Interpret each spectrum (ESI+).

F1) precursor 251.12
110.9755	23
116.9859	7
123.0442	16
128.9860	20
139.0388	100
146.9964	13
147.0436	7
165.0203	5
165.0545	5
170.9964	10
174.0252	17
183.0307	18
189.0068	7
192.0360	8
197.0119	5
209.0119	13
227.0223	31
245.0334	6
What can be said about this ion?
Unassigned. RT = 0.7 min

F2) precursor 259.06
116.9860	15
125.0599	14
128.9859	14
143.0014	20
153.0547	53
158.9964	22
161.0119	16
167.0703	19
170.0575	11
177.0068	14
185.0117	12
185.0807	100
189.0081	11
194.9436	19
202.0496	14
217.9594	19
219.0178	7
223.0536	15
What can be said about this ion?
By mass alone: 153.0547 C8H9O3+. RT = 1.4 min

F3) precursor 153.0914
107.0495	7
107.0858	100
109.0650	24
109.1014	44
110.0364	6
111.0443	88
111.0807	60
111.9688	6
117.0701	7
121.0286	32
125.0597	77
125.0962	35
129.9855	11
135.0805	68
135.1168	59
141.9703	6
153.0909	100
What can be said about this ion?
By mass alone: 135.0805 C9H11O+, 125.0962 C8H13O+, 125.0597 C7H9O2+, 111.0807 C7H11O+, 111.0443 C6H7O2+, 109.1014 C8H13+, 109.0650 C7H9O+, 107.0858 C8H11+, 107.0495 C7H7O+. RT = 1.7 min

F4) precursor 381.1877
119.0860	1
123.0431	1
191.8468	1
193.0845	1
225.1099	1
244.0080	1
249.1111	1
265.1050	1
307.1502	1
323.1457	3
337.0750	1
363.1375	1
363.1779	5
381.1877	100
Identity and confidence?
By mass alone: 119.0860 C9H11+. RT = 2.2 min

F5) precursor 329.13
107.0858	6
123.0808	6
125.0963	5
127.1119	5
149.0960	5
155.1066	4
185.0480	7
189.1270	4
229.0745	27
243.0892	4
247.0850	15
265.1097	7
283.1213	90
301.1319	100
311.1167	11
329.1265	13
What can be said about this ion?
By mass alone: 127.1119 C8H15O+, 125.0963 C8H13O+, 123.0808 C8H11O+, 107.0858 C8H11+. RT = 2.6 min

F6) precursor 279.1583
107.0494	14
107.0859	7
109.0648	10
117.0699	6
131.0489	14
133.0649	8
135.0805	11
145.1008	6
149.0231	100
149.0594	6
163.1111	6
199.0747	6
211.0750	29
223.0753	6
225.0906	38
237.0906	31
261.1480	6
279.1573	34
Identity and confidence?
By mass alone: 145.1008 C11H13+, 135.0805 C9H11O+, 117.0699 C9H9+, 109.0648 C7H9O+, 107.0859 C8H11+, 107.0494 C7H7O+. RT = 2.6 min

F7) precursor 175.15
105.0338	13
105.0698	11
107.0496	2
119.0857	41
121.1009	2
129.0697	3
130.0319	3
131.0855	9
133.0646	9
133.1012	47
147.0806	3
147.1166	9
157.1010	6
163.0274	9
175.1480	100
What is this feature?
By mass alone: 133.1012 C10H13+, 131.0855 C10H11+, 119.0857 C9H11+, 105.0698 C8H9+. RT = 2.8 min

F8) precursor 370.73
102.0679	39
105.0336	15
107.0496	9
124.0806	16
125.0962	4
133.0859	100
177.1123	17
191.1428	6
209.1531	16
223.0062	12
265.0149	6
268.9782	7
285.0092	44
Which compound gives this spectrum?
By mass alone: 133.0859 C6H13O3+, 107.0496 C7H7O+. RT = 2.9 min

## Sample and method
Listed for the study as a whole: Homo sapiens, Felis catus
Acquired on: qExactive
Study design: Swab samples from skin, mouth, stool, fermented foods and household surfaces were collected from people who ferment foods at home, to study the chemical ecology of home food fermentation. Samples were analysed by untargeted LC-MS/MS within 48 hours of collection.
Extract: 70% methanol swab extract
Method: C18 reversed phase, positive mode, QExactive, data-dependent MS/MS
Dataset: Fermentation Festival Samples GNPS
Tags: Fermentation
